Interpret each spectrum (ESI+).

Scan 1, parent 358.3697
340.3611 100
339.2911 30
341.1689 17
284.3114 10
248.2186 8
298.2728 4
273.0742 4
Composition C22H48NO2+; not identified further. Eluted at 1581 s.

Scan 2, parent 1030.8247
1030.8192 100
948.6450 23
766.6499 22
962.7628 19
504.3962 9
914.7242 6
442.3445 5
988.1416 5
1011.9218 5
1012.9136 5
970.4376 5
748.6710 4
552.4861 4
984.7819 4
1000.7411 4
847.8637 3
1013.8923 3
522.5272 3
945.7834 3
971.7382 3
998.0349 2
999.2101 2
Precursor loses C2H6O to 984.7819, C5H8 to 962.7628. Eluted at 1582 s.

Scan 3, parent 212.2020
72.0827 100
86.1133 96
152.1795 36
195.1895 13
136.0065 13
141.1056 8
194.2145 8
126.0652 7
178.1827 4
Ion formula probably C13H26NO+. Much of the strong signal is not assigned to this ion. Eluted at 1583 s.

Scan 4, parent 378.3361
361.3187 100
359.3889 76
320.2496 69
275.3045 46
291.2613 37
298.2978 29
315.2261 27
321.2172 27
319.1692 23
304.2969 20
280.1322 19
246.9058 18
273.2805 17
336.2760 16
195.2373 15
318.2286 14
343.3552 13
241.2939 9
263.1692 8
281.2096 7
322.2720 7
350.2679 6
Ion formula probably C22H45NNaO2+. Another ion of the same compound would help confirm this. Much of the strong signal is not assigned to this ion. Eluted at 1584 s.

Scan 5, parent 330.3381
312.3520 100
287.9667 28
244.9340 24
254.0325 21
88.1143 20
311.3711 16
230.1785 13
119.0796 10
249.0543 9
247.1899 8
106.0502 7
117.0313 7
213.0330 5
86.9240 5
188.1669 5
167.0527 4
Ion formula probably C20H44NO2+. Much of the strong signal is not assigned to this ion. Eluted at 1586 s.

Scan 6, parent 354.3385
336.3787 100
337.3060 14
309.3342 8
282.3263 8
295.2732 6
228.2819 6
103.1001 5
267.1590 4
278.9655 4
Ion formula probably C22H44NO2+. Much of the strong signal is not assigned to this ion. Eluted at 1591 s.

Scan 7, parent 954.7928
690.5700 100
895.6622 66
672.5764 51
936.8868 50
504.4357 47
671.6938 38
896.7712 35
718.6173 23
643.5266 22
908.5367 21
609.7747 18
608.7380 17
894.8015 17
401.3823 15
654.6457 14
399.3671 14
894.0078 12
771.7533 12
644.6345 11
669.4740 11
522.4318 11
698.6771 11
Ion formula probably C56H109NO8P+. Another ion of the same compound would help confirm this. Eluted at 1593 s.

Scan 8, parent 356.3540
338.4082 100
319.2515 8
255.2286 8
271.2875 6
Composition C22H46NO2+; not identified further. Much of the strong signal is not assigned to this ion. Eluted at 1598 s.

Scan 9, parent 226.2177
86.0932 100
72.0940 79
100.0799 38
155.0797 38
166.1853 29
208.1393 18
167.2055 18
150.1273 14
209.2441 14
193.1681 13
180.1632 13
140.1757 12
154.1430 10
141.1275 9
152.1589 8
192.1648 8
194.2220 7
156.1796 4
Composition C14H28NO+; not identified further. This scan alone may not settle the call. Much of the strong signal is not assigned to this ion. Eluted at 1600 s.

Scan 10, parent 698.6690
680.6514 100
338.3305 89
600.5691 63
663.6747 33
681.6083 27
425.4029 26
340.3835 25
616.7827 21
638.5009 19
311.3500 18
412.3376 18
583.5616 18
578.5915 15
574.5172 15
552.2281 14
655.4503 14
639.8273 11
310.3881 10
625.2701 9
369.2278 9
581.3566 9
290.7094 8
Composition C43H88NO5+; not identified further. Eluted at 1604 s.

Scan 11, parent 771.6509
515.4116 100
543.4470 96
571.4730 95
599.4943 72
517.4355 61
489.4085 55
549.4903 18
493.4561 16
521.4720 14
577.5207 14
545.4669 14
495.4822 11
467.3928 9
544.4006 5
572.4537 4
Composition C47H88NaO6+; not identified further. Another ion of the same compound would help confirm this. Eluted at 1608 s.

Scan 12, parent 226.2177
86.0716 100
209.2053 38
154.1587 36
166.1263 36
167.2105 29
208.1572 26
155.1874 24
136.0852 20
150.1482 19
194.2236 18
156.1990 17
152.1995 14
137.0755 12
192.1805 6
Ion formula probably C14H28NO+. This scan alone may not settle the call. Much of the strong signal is not assigned to this ion. Eluted at 1620 s.

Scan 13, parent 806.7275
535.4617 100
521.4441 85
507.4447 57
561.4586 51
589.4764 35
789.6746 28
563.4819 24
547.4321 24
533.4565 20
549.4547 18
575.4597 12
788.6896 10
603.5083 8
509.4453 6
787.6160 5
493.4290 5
Composition C50H96NO6+; not identified further. Eluted at 1625 s.

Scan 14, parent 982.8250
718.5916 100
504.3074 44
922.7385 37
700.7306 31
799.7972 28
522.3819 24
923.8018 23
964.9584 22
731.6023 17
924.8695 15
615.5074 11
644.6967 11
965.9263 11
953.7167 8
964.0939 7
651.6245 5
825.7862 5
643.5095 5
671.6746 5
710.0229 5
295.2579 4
Composition C58H113NO8P+; not identified further. Another ion of the same compound would help confirm this. Eluted at 1629 s.

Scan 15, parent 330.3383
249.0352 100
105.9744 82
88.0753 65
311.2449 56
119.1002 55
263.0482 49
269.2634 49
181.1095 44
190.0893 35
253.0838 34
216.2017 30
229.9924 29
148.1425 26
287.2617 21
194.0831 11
Ion formula probably C20H44NO2+. Much of the strong signal is not assigned to this ion. Eluted at 1631 s.

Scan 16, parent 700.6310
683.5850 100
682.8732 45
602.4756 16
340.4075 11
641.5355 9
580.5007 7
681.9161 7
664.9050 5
Ion formula probably C42H86NO4S+. This scan alone may not settle the call. Eluted at 1632 s.

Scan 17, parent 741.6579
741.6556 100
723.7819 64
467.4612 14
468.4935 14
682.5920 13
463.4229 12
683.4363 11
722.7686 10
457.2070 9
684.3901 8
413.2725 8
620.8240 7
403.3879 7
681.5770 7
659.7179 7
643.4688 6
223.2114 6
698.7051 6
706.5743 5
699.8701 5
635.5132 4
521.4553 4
Ion formula probably C44H89N2O4S+. Another ion of the same compound would help confirm this. Eluted at 1634 s.

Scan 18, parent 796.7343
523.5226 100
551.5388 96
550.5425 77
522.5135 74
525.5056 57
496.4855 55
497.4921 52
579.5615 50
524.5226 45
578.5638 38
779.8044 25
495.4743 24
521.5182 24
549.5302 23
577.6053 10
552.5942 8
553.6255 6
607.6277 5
Ion formula probably C49H96NO6+. The selected precursor is its M+2 isotope peak. Eluted at 1642 s.

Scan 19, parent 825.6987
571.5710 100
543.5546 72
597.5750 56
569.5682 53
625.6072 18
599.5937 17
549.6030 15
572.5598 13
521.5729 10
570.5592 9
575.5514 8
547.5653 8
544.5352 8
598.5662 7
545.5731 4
Ion C51H94NaO6+, likely [M+Na]+ of C51H94O6; structure open. This scan alone may not settle the call. Eluted at 1642 s.
Fragment ions: 571.5710 C36H75O4+; 543.5546 C38H71O+

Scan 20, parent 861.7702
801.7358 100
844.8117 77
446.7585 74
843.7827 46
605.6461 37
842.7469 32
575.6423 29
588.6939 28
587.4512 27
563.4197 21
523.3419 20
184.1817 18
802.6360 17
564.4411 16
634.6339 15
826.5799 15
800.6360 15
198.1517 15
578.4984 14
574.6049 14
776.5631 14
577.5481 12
Composition C53H101N2O6+; not identified further. Another ion of the same compound would help confirm this. Eluted at 1642 s.

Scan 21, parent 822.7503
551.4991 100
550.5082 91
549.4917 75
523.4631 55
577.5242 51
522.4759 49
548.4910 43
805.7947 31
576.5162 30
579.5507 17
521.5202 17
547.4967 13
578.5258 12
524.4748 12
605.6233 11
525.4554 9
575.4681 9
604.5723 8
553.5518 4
Ion formula probably C51H98NO6+. The selected precursor is its M+2 isotope peak. Eluted at 1643 s.

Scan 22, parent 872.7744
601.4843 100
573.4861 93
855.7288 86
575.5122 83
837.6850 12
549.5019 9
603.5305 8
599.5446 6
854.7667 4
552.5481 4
Ion formula probably C55H102NO6+. Eluted at 1645 s.

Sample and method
Organism or sample type: Homo sapiens
Acquired on: LTQ Orbitrap Velos
Preparation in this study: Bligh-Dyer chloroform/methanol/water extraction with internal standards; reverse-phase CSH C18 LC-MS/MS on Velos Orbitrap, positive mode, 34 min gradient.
Time: 48 h
Material: cells
Treatment: viral protein NSP5 plasmid
Strain: HEK293T
Dataset: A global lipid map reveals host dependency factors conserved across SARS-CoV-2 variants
